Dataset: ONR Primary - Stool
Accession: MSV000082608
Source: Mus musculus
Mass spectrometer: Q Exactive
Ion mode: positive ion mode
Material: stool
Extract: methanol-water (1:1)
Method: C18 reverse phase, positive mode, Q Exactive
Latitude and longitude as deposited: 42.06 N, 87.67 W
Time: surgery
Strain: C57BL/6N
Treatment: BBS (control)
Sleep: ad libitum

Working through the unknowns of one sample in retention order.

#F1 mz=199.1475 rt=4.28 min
{"mz": [74.0967, 91.0542, 100.0757, 105.0698, 107.0854, 119.0854, 129.0697, 131.0856, 143.0855, 145.1010, 157.1012, 171.1166, 184.1249, 199.1480], "intensity": [11, 5, 3, 3, 3, 5, 3, 2, 16, 4, 30, 10, 5, 100], "label": ["", "C7H7+", "", "C8H9+", "C8H11+", "C9H11+", "C10H9+", "C10H11+", "C11H11+", "C11H13+", "C12H13+", "C13H15+", "C14H16+•", "C15H19+ precursor"]}
Result: Tentative composition C15H19+. Confidence 0.64.

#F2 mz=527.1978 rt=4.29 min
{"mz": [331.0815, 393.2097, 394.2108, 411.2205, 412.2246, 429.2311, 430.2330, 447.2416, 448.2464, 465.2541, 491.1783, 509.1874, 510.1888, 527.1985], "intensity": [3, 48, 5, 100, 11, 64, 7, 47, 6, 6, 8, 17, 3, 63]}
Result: Mass differences fit H2O to 509.1874, SO3 to 447.2416. Tentative formulas, best first: C23H35N4O6S2+ (score 0.10, explains 82%). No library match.

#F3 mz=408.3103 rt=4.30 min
{"mz": [81.0700, 95.0858, 107.0860, 119.0858, 121.1015, 133.1015, 145.1013, 159.1163, 213.1630, 313.2175, 337.2520, 355.2631, 356.2664, 373.2729], "intensity": [13, 7, 8, 7, 8, 9, 7, 13, 11, 8, 7, 100, 13, 15], "label": ["C6H9+", "C7H11+", "C8H11+", "C9H11+", "C9H13+", "C10H13+", "C11H13+", "C12H15+", "C16H21+", "", "C24H33O+", "C24H35O2+", "", "C24H37O3+"]}
Result: [M+NH4]+ of C24H38O4; a weak lead is 7alpha-hydroxy-3-oxo-5beta-cholan-24-oate, CC(CCC(=O)O)C1CCC2C3C(O)CC4CC(=O)CCC4(C)C3CCC12C or something close to it. Likely class: Steroids and steroid derivatives. Confidence 0.68.
Ranked candidates for C24H38O4 [M+NH4]+: Apocholic acid, CC(CCC(=O)O)C1CCC2=C3CCC4CC(O)CCC4(C)C3CC(O)C21C (30%); 7alpha-hydroxy-3-oxo-5beta-cholan-24-oate, CC(CCC(=O)O)C1CCC2C3C(O)CC4CC(=O)CCC4(C)C3CCC12C (12%); none of these (58%)

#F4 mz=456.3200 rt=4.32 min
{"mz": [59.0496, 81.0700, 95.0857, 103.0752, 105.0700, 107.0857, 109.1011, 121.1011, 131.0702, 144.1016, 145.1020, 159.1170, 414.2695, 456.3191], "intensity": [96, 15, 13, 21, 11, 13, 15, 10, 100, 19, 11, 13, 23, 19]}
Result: Fragments with one fitting formula: 159.1170 C12H15+, 144.1016 C7H14NO2+, 131.0702 C6H11O3+, 121.1011 C9H13+, 109.1011 C8H13+, 107.0857 C8H11+, 105.0700 C8H9+, 103.0752 C5H11O2+, 95.0857 C7H11+, 81.0700 C6H9+, 59.0496 C3H7O+. Formula: undetermined. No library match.

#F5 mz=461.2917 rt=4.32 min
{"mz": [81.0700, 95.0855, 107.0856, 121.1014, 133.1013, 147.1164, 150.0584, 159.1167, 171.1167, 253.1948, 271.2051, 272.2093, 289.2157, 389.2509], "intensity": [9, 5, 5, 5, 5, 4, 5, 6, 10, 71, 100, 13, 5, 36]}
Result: Fragments with one fitting formula: 171.1167 C13H15+, 159.1167 C12H15+, 107.0856 C8H11+, 81.0700 C6H9+. Formula: undetermined. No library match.

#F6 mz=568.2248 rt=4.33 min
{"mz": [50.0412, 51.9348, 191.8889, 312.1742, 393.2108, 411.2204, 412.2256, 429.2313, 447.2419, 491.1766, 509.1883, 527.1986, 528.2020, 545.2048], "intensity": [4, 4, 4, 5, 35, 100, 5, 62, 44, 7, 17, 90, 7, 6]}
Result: Formula: undetermined. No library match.

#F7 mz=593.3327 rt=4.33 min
{"mz": [180.1020, 225.1390, 271.1437, 285.1581, 301.1074, 343.1651, 343.2062, 344.1727, 345.1751, 398.2308, 468.2470, 469.2582, 593.3311], "intensity": [8, 2, 2, 7, 3, 45, 2, 100, 8, 2, 15, 2, 15], "label": ["C10H14NO2+", "", "", "", "", "C19H23N2O4+", "", "C19H24N2O4+•", "", "", "", "", "C33H45N4O6+ precursor"]}
Result: C33H45N4O6+; most likely C33H44N4O6 as [M+H]+. No structure assigned. Likely class: Tetrapyrroles and derivatives. Confidence 0.74.
Ranked candidates for C33H44N4O6 [M+H]+: CCC1=C(C)C(Cc2[nH]c(C=C3N=C(CC4NC(=O)C(C)C4CC)C(C)=C3CCC(=O)O)c(CCC(=O)O)c2C)NC1=O (in silico) (16%); none of these (84%)

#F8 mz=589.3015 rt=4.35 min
{"mz": [297.1226, 299.1380, 301.1552, 333.1831, 346.1908, 348.2070, 392.1965, 405.2053, 406.2122, 421.2355, 464.2175, 465.2241, 466.2290, 589.2974], "intensity": [8, 13, 7, 17, 35, 32, 12, 8, 22, 10, 100, 51, 10, 19], "label": ["C17H17N2O3+", "C17H19N2O3+", "C17H21N2O3+", "C21H23N3O+•", "C22H24N3O+", "C22H26N3O+", "C23H26N3O3+", "C26H29O4+", "C24H28N3O3+", "", "C26H30N3O5+", "C26H31N3O5+•", "", "C33H41N4O6+ precursor"]}
Result: C33H41N4O6+; most likely C33H40N4O6 as [M+H]+. No structure assigned. Likely class: Tetrapyrroles and derivatives. Confidence 0.83.
Ranked candidates for C33H40N4O6 [M+H]+: CC=C1C(=CC2=NC(=Cc3[nH]c(CC4NC(=O)C(CC)=C4C)c(C)c3CCC(=O)O)C(CCC(=O)O)=C2C)NC(=O)C1C (in silico) (10%); none of these (90%)

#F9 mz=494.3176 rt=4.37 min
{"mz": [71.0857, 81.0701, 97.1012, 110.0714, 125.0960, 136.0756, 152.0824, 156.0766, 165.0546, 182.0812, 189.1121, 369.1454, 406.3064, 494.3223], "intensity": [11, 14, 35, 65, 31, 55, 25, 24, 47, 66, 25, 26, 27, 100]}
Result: Fragments with one fitting formula: 156.0766 C6H10N3O2+, 136.0756 C8H10NO+, 125.0960 C8H13O+, 110.0714 C5H8N3+, 97.1012 C7H13+, 81.0701 C6H9+, 71.0857 C5H11+. Formula: undetermined. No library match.

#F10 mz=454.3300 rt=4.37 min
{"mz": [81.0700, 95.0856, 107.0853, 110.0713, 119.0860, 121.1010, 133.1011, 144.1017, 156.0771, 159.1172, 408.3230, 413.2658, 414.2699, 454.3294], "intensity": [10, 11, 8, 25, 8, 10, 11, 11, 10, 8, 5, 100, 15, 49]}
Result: Tentative composition C29H44NO3+. This ion alone may not settle the call.

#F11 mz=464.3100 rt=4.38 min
{"mz": [81.0700, 95.0602, 95.0856, 110.0713, 136.0614, 156.0769, 269.1898, 271.2073, 287.2001, 289.2170, 305.2115, 418.3063, 447.2358, 464.3131], "intensity": [16, 7, 7, 57, 9, 22, 21, 6, 13, 8, 7, 16, 8, 100], "label": ["C6H9+", "C5H7N2+", "C7H11+", "C5H8N3+", "", "C6H10N3O2+", "C19H25O+", "", "C19H27O2+", "C19H29O2+", "C19H29O3+", "C24H40N3O3+", "", "C25H42N3O5+ precursor"]}
Result: Composition C25H42N3O5+; not identified further. Likely class: Carboxylic acids and derivatives. A better scan would help confirm this. Confidence 0.92.

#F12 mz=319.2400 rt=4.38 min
{"mz": [81.0699, 95.0854, 107.0855, 109.1012, 119.0857, 145.1012, 159.1170, 161.0971, 180.1014, 209.1323, 223.1479, 237.1630, 273.1852, 319.2405], "intensity": [13, 10, 11, 10, 6, 10, 12, 11, 6, 46, 10, 5, 11, 100], "label": ["C6H9+", "C7H11+", "C8H11+", "C8H13+", "C9H11+", "C11H13+", "C12H15+", "", "", "C16H17+", "C17H19+", "C18H21+", "", "C24H31+ precursor"]}
Result: Tentative composition C24H31+. The call may need more than this one scan. Confidence 0.66.

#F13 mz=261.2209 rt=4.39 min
{"mz": [81.0702, 93.0699, 95.0853, 107.0854, 109.1011, 119.0854, 121.1011, 133.1014, 135.1169, 145.1014, 159.1170, 177.0546, 214.2161, 261.2210], "intensity": [33, 33, 32, 36, 18, 35, 18, 28, 31, 35, 28, 42, 100, 60], "label": ["C6H9+", "C7H9+", "C7H11+", "C8H11+", "C8H13+", "C9H11+", "C9H13+", "C10H13+", "C10H15+", "C11H13+", "C12H15+", "", "", "C18H29O+ precursor"]}
Result: Composition C18H29O+; not identified further. Confidence 1.00.

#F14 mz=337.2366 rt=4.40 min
{"mz": [67.0545, 81.0700, 93.0698, 95.0492, 95.0854, 107.0854, 109.0647, 145.1010, 159.1163, 209.1324, 227.1430, 273.1839, 291.1943, 319.2429], "intensity": [21, 61, 26, 50, 20, 19, 34, 27, 19, 100, 50, 19, 37, 77], "label": ["C5H7+", "C6H9+", "C7H9+", "C6H7O+", "C7H11+", "C8H11+", "C7H9O+", "C11H13+", "C12H15+", "", "", "C18H25O2+", "C18H27O3+", ""]}
Result: Composition C20H33O4+; not identified further. Confidence 0.92.

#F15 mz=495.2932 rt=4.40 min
{"mz": [99.0440, 110.0711, 125.0962, 127.0387, 145.1013, 147.1167, 159.1172, 165.0548, 182.0819, 249.1640, 267.1738, 285.1841, 303.1947, 495.2965], "intensity": [25, 9, 10, 14, 18, 9, 10, 19, 30, 32, 100, 77, 73, 24], "label": ["C5H7O2+", "", "C8H13O+", "C6H7O3+", "C11H13+", "C11H15+", "C12H15+", "C9H9O3+", "", "C19H21+", "C19H23O+", "C19H25O2+", "C19H27O3+", "C27H43O8+ precursor"]}
Result: C27H43O8+; most likely C27H42O8 as [M+H]+. No structure assigned. Likely class: Steroids and steroid derivatives. A better scan would help confirm this. Confidence 0.80.

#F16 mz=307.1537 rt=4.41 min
{"mz": [69.0702, 81.0701, 93.0701, 95.0855, 107.0852, 121.0284, 147.0439, 151.1121, 177.0547, 223.0607, 261.1482, 275.2005, 289.1787, 307.1547], "intensity": [7, 17, 6, 13, 11, 13, 100, 6, 58, 14, 65, 16, 6, 23], "label": ["C5H9+", "C6H9+", "C7H9+", "C7H11+", "C8H11+", "C7H5O2+", "C9H7O2+", "C10H15O+", "C10H9O3+", "C11H11O5+", "C16H21O3+", "", "", "C17H23O5+ precursor"]}
Result: Composition C17H23O5+; not identified further. A better scan would help confirm this. Confidence 0.95.

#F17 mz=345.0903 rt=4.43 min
{"mz": [228.0477, 229.0501, 256.0434, 274.0531, 275.0544, 285.0708, 327.0796, 345.0908], "intensity": [100, 5, 5, 17, 1, 1, 3, 12], "label": ["C13H10NOS+", "", "C14H10NO2S+", "C14H12NO3S+", "", "", "", "C17H17N2O4S+ precursor"]}
Result: C17H17N2O4S+; most likely C17H16N2O4S as [M+H]+. No structure assigned. A better scan would help confirm this. Confidence 0.75.

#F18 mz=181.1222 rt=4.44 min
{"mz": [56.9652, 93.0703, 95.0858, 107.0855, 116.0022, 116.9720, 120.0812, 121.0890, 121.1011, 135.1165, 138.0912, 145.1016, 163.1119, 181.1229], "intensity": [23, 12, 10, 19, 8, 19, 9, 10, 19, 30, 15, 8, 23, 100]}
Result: Mass differences fit H2O to 163.1119, 2 H2O to 145.1016, CH2O2 to 135.1165, C2H4O2 to 121.1011. Fragments with one fitting formula: 163.1119 C11H15O+, 138.0912 C8H12NO+, 135.1165 C10H15+, 121.1011 C9H13+, 120.0812 C8H10N+, 107.0855 C8H11+, 95.0858 C7H11+, 93.0703 C7H9+. Formula: undetermined. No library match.

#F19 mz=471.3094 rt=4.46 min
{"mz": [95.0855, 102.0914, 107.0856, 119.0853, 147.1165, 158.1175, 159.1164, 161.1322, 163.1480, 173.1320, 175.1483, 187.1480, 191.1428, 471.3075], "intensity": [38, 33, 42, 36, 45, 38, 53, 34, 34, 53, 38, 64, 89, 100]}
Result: Fragments with one fitting formula: 173.1320 C13H17+, 163.1480 C12H19+, 161.1322 C12H17+, 159.1164 C12H15+, 158.1175 C8H16NO2+, 147.1165 C11H15+, 119.0853 C9H11+, 107.0856 C8H11+, 102.0914 C5H12NO+, 95.0855 C7H11+. Formula: undetermined. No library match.

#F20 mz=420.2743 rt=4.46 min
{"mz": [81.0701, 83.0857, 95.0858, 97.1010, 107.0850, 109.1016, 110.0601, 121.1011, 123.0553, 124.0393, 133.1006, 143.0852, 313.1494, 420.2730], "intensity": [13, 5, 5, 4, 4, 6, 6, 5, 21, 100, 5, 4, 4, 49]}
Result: Fragments with one fitting formula: 133.1006 C10H13+, 124.0393 C6H6NO2+, 123.0553 C6H7N2O+, 121.1011 C9H13+, 110.0601 C6H8NO+, 109.1016 C8H13+, 95.0858 C7H11+, 81.0701 C6H9+. Formula: undetermined. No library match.

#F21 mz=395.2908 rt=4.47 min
{"mz": [67.0546, 70.0654, 81.0700, 87.0918, 88.0758, 147.0802, 163.0755, 245.1901, 273.1852, 330.2419, 359.2694, 377.2801, 378.2849, 395.2929], "intensity": [11, 100, 9, 46, 16, 7, 8, 10, 8, 18, 41, 49, 9, 22], "label": ["C5H7+", "C4H8N+", "C6H9+", "C4H11N2+", "C4H10NO+", "C10H11O+", "C10H11O2+", "C17H25O+", "", "C21H32NO2+", "C22H35N2O2+", "C22H37N2O3+", "", "C22H39N2O4+ precursor"]}
Result: C22H39N2O4+; most likely C22H38N2O4 as [M+H]+. No structure assigned. Confidence 0.84.

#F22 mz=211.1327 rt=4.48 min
{"mz": [67.0545, 79.0544, 81.0700, 91.0543, 93.0699, 105.0696, 107.0854, 119.0852, 121.1012, 123.1168, 147.1167, 157.1011, 165.1276, 175.1119], "intensity": [25, 18, 56, 37, 17, 40, 18, 51, 24, 26, 100, 26, 18, 25], "label": ["C5H7+", "C6H7+", "C6H9+", "C7H7+", "C7H9+", "C8H9+", "C8H11+", "C9H11+", "C9H13+", "C9H15+", "C11H15+", "C12H13+", "C11H17O+", "C12H15O+"]}
Result: A weak lead: FA 12:2;O2, C12H20O4, [M+H-H2O]+. Confidence 0.50.

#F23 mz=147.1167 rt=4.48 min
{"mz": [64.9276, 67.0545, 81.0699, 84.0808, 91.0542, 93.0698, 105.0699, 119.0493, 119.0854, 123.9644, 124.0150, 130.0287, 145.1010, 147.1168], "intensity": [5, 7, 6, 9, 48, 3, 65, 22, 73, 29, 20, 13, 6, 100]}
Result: Mass differences fit C2H4 to 119.0854, C3H6 to 105.0699, C4H8 to 91.0542. Fragments with one fitting formula: 145.1010 C11H13+, 119.0854 C9H11+, 105.0699 C8H9+, 91.0542 C7H7+, 81.0699 C6H9+, 67.0545 C5H7+. Formula: undetermined. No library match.

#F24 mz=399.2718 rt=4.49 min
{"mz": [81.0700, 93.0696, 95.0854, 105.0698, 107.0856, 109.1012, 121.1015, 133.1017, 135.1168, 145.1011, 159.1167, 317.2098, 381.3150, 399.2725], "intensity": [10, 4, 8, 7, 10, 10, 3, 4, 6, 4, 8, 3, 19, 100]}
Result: Fragments with one fitting formula: 159.1167 C12H15+, 145.1011 C11H13+, 135.1168 C10H15+, 133.1017 C10H13+, 121.1015 C9H13+, 109.1012 C8H13+, 107.0856 C8H11+, 105.0698 C8H9+, 95.0854 C7H11+, 93.0696 C7H9+, 81.0700 C6H9+. Formula: undetermined. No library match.

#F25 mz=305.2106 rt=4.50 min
{"mz": [55.0547, 81.0700, 83.0856, 93.0700, 95.0855, 121.1011, 151.0756, 180.1015, 189.0906, 191.1058, 224.1246, 242.1350, 259.1678, 305.2111], "intensity": [39, 49, 48, 48, 56, 44, 59, 100, 54, 54, 40, 40, 44, 97], "label": ["C4H7+", "C6H9+", "C6H11+", "C7H9+", "C7H11+", "C9H13+", "C9H11O2+", "", "C12H13O2+", "C12H15O2+", "", "", "", "C19H29O3+ precursor"]}
Result: Tentative composition C19H29O3+. Confidence 0.68.

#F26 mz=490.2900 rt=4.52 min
{"mz": [69.0701, 70.0655, 81.0699, 86.0964, 95.0854, 116.0704, 119.0851, 123.0801, 149.0960, 159.1172, 161.1318, 229.1551, 234.1488, 262.1436], "intensity": [3, 2, 2, 100, 2, 30, 2, 2, 2, 2, 2, 7, 38, 14], "label": ["", "", "", "C5H12N+", "", "C5H10NO2+", "", "", "", "", "", "C11H21N2O3+", "C14H20NO2+", "C15H20NO3+"]}
Result: Tentative composition C26H40N3O6+. Likely class: Carboxylic acids and derivatives. Confidence 0.86.

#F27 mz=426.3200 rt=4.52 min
{"mz": [81.0701, 95.0855, 107.0854, 119.0854, 121.1011, 133.1013, 145.1011, 147.1164, 159.1164, 173.1323, 337.2535, 355.2622, 356.2664, 373.2739], "intensity": [17, 18, 20, 16, 18, 17, 17, 24, 33, 17, 28, 100, 18, 36], "label": ["C6H9+", "C7H11+", "C8H11+", "C9H11+", "C9H13+", "C10H13+", "C11H13+", "C11H15+", "C12H15+", "C13H17+", "C24H33O+", "C24H35O2+", "", "C24H37O3+"]}
Result: Likely Muricholic acid, CC(CCC(=O)O)C1CCC2C3C(O)C(O)C4CC(O)CCC4(C)C3CCC12C (C24H40O5, [M+NH4]+). Likely class: Steroids and steroid derivatives. Confidence 0.72.
Ranked candidates for C24H40O5 [M+NH4]+: Muricholic acid, CC(CCC(=O)O)C1CCC2C3C(O)C(O)C4CC(O)CCC4(C)C3CCC12C (72%); CC(CCC(=O)O)C1CCC2C3C(O)CC4CC(O)CCC4(C)C3C(O)CC12C (5%); none of these (23%)

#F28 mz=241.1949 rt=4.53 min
{"mz": [67.0545, 81.0700, 107.0492, 131.0853, 133.1012, 145.1010, 147.1166, 157.1016, 159.1170, 171.1169, 185.1327, 199.1473, 223.1484, 241.1949], "intensity": [5, 6, 17, 6, 7, 14, 5, 7, 5, 6, 14, 7, 6, 100], "label": ["C5H7+", "C6H9+", "", "C10H11+", "C10H13+", "C11H13+", "C11H15+", "C12H13+", "C12H15+", "C13H15+", "C14H17+", "C15H19+", "", "C18H25+ precursor"]}
Result: Tentative composition C18H25+. Confidence 0.58.

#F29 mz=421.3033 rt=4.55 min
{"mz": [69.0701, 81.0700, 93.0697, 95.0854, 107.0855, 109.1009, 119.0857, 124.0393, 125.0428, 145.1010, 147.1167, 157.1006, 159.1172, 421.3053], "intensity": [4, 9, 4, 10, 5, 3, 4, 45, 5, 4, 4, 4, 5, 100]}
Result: Fragments with one fitting formula: 159.1172 C12H15+, 157.1006 C12H13+, 147.1167 C11H15+, 145.1010 C11H13+, 124.0393 C6H6NO2+, 119.0857 C9H11+, 109.1009 C8H13+, 107.0855 C8H11+, 95.0854 C7H11+, 93.0697 C7H9+, 81.0700 C6H9+, 69.0701 C5H9+. Formula: undetermined. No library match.
